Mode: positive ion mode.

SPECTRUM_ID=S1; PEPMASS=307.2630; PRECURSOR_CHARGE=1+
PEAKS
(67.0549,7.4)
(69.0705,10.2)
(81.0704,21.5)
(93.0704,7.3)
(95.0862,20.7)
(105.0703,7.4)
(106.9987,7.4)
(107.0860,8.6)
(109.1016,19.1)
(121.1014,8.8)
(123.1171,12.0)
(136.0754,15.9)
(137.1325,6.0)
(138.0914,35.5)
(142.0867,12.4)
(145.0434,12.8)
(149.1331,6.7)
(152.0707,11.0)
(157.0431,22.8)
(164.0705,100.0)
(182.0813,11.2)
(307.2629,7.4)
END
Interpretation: Composition C20H35O2+; not identified further. Much of the strong signal is not assigned to this ion. RT = 5.7 min

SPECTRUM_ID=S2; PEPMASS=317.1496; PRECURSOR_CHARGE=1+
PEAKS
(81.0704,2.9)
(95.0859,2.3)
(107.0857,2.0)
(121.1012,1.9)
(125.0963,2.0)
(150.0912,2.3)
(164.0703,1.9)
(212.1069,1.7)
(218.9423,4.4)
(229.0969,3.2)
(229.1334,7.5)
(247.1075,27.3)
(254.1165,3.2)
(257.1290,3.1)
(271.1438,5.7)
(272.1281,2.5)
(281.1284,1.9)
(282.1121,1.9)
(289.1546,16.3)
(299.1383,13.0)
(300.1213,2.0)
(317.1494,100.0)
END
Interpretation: C17H21N2O4+; most likely C17H20N2O4 as [M+H]+. No structure assigned. Estimated probability 0.82. RT = 5.8 min.
Annotated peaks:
- 81.0704 C6H9+
- 95.0859 C7H11+
- 107.0857 C8H11+
- 121.1012 C9H13+
- 125.0963 C8H13O+
- 150.0912 C9H12NO+
- 164.0703 C9H10NO2+
- 212.1069 C14H14NO+
- 229.0969 C13H13N2O2+ (loss of C4H8O2)
- 229.1334 C14H17N2O+ (loss of C3H4O3)
- 247.1075 C13H15N2O3+ (loss of C4H6O)
- 257.1290 C15H17N2O2+ (loss of C2H4O2)
- 272.1281 C16H18NO3+ (loss of CH3NO)
- 281.1284 C17H17N2O2+ (loss of 2 H2O)
- 289.1546 C16H21N2O3+ (loss of CO)
- 317.1494 precursor

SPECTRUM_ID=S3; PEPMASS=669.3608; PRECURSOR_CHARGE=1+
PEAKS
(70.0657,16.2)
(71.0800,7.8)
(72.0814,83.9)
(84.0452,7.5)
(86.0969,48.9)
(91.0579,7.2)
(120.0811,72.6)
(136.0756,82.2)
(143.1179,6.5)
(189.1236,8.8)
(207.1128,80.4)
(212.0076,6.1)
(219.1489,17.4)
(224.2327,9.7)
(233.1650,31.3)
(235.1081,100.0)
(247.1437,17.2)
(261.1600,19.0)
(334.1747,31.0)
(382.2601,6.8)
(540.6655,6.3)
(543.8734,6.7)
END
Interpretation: By mass alone: 143.1179 C7H15N2O+, 136.0756 C8H10NO+, 120.0811 C8H10N+, 86.0969 C5H12N+, 72.0814 C4H10N+, 70.0657 C4H8N+. Often a marker: 136.0756 (tyrosine immonium), 120.0811 (phenylalanine immonium), 86.0969 (leucine or isoleucine immonium); isomers are possible. No confident formula. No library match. RT = 5.7 min

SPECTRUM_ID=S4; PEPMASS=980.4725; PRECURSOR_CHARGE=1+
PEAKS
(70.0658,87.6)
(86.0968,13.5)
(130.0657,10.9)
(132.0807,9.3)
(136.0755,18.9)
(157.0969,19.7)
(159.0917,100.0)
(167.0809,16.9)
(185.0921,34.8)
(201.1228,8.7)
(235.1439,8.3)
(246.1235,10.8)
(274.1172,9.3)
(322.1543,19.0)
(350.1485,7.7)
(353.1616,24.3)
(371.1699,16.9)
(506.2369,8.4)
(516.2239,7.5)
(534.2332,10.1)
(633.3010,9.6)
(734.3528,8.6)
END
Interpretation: By mass alone: 159.0917 C10H11N2+, 132.0807 C9H10N+, 130.0657 C9H8N+, 86.0968 C5H12N+, 70.0658 C4H8N+. Often a marker: 159.0917 (tryptophan immonium), 70.0658 (proline immonium); isomers are possible. No confident formula. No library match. RT = 5.7 min

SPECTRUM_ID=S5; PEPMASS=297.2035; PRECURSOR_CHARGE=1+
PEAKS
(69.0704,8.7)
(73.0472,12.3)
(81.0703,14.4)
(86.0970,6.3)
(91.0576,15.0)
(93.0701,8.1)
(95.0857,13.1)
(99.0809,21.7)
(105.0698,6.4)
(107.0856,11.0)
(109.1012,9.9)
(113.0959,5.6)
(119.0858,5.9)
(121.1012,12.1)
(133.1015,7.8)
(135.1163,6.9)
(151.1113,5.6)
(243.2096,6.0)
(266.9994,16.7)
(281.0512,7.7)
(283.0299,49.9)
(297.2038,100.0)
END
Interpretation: By mass alone: 99.0809 C6H11O+, 95.0857 C7H11+, 93.0701 C7H9+, 86.0970 C5H12N+, 81.0703 C6H9+, 69.0704 C5H9+. No confident formula. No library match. RT = 5.6 min

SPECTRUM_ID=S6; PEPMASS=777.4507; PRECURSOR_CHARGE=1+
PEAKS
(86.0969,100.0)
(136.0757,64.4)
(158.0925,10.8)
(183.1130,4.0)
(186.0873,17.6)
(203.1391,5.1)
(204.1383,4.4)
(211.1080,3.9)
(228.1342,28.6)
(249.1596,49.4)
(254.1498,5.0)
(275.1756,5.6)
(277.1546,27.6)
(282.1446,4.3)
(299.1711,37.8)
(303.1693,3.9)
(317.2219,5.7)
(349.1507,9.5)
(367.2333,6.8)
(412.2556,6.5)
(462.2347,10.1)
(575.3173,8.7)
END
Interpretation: By mass alone: 158.0925 C6H12N3O2+, 136.0757 C8H10NO+, 86.0969 C5H12N+. Often a marker: 136.0757 (tyrosine immonium), 86.0969 (leucine or isoleucine immonium); isomers are possible. No confident formula. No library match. RT = 5.7 min

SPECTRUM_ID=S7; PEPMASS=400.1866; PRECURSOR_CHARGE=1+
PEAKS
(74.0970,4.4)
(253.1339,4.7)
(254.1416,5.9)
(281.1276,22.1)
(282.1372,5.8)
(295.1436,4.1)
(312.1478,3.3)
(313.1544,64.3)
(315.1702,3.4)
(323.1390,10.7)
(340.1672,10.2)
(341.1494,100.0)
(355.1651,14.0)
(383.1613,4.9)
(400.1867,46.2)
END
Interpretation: Composition C21H26N3O5+; not identified further. RT = 5.7 min

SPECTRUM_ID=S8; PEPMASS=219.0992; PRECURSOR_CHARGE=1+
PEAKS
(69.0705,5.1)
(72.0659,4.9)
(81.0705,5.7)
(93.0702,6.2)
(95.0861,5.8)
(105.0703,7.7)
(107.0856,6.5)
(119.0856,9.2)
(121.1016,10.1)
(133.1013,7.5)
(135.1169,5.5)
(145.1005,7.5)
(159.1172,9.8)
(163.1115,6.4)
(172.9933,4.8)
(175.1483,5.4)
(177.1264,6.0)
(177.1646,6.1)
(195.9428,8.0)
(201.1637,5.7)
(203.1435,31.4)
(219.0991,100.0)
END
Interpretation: Composition C11H16NaO3+; not identified further. This ion alone may not settle the call. RT = 5.7 min

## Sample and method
Organism: Phormidium molle SAG 26.99
Instrument: Q Exactive HF
Material: culture supernatant (SPE)
Method: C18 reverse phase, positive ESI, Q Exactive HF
Extract: solid-phase extraction of supernatant
Title: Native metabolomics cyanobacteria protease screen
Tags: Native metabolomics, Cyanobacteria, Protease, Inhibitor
